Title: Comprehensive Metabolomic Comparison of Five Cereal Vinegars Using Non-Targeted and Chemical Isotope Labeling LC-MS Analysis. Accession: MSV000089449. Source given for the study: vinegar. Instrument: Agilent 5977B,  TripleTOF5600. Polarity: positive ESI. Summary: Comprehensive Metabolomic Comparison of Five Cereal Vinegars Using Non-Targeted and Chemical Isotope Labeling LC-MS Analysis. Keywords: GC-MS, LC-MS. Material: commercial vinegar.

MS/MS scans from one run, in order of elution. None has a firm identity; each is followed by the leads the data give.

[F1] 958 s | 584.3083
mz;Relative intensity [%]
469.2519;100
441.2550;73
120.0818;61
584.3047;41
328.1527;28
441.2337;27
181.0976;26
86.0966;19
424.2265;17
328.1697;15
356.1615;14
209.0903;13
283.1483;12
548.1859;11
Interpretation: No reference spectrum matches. No formula scored well. By mass alone: 120.0818 C8H10N+, 86.0966 C5H12N+.

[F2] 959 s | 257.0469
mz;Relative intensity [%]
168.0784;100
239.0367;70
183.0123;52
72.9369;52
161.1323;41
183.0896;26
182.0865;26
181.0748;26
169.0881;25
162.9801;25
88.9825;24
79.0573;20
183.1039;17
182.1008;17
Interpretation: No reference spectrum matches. Candidate ion formulas, none certain: C11H13O5S+, score 0.19. Precursor loses H2O to 239.0367.

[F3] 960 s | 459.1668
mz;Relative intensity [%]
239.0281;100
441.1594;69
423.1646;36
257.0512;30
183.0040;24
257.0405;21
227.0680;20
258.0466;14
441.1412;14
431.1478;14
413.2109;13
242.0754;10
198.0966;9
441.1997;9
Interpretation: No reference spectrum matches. Candidate ion formulas, none certain: C23H25F2N4O2S+, score 0.10; C20H26F3N4O3S+, score 0.09. Precursor loses H2O to 441.1594.

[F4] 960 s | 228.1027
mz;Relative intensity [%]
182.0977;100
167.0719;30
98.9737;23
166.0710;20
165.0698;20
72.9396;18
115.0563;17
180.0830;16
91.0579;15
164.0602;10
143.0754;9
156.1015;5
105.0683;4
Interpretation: Ion formula probably C14H14NO2+. This spectrum alone may not be enough to confirm it.

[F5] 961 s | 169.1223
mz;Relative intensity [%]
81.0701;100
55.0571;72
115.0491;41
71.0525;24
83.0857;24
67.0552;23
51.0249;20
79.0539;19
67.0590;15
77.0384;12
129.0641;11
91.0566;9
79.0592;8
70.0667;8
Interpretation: Peaks explained: 83.0857 C6H11+, 81.0701 C6H9+, 67.0552 C5H7+. C10H17O2+; most likely C10H16O2 as [M+H]+. No structure assigned.

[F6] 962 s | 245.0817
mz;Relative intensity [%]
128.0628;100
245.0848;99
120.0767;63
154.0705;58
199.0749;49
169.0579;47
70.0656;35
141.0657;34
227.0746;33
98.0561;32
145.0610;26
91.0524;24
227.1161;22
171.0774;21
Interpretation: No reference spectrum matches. No formula scored well. By mass alone: 70.0656 C4H8N+.

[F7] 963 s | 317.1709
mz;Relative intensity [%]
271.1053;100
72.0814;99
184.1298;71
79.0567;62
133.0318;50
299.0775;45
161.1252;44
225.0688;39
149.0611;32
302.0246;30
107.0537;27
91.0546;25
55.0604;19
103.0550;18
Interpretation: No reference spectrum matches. No formula scored well. By mass alone: 103.0550 C8H7+, 91.0546 C7H7+, 72.0814 C4H10N+.

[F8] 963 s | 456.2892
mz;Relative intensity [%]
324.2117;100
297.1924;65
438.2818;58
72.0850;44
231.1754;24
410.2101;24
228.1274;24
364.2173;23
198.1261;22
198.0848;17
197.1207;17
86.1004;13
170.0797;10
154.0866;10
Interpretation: C22H39N4O6+; most likely C22H38N4O6 as [M+H]+. No structure assigned. The selected precursor is its M+1 isotope peak.

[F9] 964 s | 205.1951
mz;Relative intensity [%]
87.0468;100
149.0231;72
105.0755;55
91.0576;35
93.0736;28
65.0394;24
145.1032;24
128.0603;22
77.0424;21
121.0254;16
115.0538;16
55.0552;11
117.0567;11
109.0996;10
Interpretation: Ion formula probably C15H25+. This spectrum alone may not be enough to confirm it. Much of the strong signal is not assigned to this ion.

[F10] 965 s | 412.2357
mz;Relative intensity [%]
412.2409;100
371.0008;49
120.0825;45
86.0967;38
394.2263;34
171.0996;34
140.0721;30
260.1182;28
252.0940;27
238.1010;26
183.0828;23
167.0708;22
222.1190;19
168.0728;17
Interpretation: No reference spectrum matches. No formula scored well. Precursor loses H2O to 394.2263. By mass alone: 86.0967 C5H12N+.

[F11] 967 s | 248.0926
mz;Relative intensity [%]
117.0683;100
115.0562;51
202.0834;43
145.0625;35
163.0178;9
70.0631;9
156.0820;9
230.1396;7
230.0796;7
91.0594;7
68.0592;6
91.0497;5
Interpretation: Fragment formulas: 230.0796 C13H12NO3+, 156.0820 C11H10N+. Ion formula probably C13H14NO4+. Much of the strong signal is not assigned to this ion.

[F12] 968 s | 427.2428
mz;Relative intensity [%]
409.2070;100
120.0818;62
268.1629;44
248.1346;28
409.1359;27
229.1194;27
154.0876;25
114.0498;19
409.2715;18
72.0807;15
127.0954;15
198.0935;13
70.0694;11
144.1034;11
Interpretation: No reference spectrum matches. No formula scored well. By mass alone: 154.0876 C8H12NO2+, 120.0818 C8H10N+, 72.0807 C4H10N+.

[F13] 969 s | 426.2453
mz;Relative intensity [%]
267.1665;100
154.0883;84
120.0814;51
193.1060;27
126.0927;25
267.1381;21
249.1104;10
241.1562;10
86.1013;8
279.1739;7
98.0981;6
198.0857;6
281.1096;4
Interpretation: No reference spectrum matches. No formula scored well. By mass alone: 126.0927 C7H12NO+, 120.0814 C8H10N+.

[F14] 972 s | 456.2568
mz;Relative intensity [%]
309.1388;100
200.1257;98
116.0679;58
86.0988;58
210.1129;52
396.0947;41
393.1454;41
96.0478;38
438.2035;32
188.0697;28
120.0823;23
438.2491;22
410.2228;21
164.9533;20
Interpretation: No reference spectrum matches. No formula scored well. Precursor loses H2O to 438.2491.

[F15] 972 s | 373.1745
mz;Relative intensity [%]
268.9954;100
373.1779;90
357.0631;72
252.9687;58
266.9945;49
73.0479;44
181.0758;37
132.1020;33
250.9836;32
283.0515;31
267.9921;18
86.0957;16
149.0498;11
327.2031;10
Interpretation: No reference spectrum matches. No formula scored well. By mass alone: 86.0957 C5H12N+.

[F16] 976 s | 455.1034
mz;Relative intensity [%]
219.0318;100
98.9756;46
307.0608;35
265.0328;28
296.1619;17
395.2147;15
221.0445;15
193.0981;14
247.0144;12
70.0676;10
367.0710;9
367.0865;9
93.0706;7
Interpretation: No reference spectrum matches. Candidate ion formulas, none certain: C15H24N2O12P+, score 0.09. By mass alone: 93.0706 C7H9+.

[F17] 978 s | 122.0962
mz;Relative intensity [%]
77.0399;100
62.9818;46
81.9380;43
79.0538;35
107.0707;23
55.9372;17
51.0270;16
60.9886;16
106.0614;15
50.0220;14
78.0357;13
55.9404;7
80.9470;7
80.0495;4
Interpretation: Peaks explained: 80.0495 C5H6N+, 79.0538 C6H7+, 77.0399 C6H5+. The ion is C8H12N+. Much of the strong signal is not assigned to this ion.

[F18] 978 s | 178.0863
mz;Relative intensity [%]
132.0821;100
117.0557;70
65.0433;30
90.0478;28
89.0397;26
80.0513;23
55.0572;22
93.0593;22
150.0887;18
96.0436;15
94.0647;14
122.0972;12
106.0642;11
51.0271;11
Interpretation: Assigned ions: 132.0821 C9H10N+, 122.0972 C8H12N+, 106.0642 C7H8N+, 96.0436 C5H6NO+, 94.0647 C6H8N+, 89.0397 C7H5+. C10H12NO2+; most likely C10H11NO2 as [M+H]+. No structure assigned.

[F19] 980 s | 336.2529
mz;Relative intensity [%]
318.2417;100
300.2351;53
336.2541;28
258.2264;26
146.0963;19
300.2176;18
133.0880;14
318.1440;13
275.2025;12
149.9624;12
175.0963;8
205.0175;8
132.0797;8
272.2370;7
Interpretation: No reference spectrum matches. No formula scored well. Precursor loses H2O to 318.2417. By mass alone: 146.0963 C10H12N+.

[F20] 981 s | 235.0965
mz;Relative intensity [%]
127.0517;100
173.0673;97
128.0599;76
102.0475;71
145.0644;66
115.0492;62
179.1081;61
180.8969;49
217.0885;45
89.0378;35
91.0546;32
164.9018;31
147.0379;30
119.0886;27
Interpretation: Fragment formulas: 179.1081 C11H15O2+, 145.0644 C10H9O+. C13H15O4+; most likely C13H14O4 as [M+H]+. No structure assigned. Much of the strong signal is not assigned to this ion.

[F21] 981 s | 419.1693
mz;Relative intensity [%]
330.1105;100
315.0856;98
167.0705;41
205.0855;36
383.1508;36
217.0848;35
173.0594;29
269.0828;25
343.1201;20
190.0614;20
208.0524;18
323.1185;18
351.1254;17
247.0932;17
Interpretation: Peaks explained: 383.1508 C22H23O6+, 315.0856 C17H15O6+, 217.0848 C13H13O3+, 205.0855 C12H13O3+, 173.0594 C11H9O2+, 167.0705 C9H11O3+. Likely syringaresinol, COc1cc(C2OCC3C(c4cc(OC)c(O)c(OC)c4)OCC23)cc(OC)c1O or a close isomer (C22H26O8, [M+H]+).
Possible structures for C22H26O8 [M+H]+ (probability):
- syringaresinol, COc1cc(C2OCC3C(c4cc(OC)c(O)c(OC)c4)OCC23)cc(OC)c1O 0.32
- something else 0.68

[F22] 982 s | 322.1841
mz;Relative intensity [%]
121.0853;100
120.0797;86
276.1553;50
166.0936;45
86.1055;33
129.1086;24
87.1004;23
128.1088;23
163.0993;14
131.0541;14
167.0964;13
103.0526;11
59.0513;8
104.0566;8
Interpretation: [M+H]+ of C17H24N2O4; a weak lead is CC(=O)NC(Cc1ccccc1)C(=O)NC(CC(C)C)C(=O)O or something close to it. Class: Carboxylic acids and derivatives. The selected precursor is its M+1 isotope peak.

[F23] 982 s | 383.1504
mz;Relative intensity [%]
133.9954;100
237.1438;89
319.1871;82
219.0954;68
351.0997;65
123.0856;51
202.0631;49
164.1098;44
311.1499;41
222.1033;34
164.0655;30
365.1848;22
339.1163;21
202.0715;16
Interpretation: Ion formula probably C22H23O6+. Another ion of the same compound would help confirm this.

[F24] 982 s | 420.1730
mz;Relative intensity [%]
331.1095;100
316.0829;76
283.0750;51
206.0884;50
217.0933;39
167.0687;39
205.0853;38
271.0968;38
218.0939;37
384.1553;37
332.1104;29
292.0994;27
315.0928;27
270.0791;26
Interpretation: The ion is C22H27O8+. The selected precursor is its M+1 isotope peak.

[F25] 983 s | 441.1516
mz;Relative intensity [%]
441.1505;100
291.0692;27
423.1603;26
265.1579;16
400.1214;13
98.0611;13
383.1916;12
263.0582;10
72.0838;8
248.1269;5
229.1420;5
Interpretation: The ion is C22H26NaO8+. Another ion of the same compound would help confirm this.

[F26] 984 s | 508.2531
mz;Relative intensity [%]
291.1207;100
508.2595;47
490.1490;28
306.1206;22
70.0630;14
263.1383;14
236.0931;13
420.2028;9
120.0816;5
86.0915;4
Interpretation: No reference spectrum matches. Candidate ion formulas, none certain: C26H38NO9+, score 0.16.

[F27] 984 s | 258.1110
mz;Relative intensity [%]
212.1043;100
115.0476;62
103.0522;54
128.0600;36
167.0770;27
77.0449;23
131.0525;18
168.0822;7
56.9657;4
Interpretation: Ion formula probably C15H16NO3+. A better scan would help confirm this. Much of the strong signal is not assigned to this ion.

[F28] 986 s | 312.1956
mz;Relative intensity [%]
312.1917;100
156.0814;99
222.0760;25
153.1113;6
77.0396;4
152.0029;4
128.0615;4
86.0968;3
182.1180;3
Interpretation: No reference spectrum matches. Candidate ion formulas, none certain: C20H26NO2+, score 0.86. If right, neutral C20H25NO2, [M+H]+. If C20H26NO2+: assigned ions: 156.0814 C11H10N+, 77.0396 C6H5+.

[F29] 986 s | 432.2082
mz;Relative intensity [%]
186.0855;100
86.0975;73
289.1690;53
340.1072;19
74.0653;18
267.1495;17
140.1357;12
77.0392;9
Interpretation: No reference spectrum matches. No formula scored well. By mass alone: 86.0975 C5H12N+, 77.0392 C6H5+.
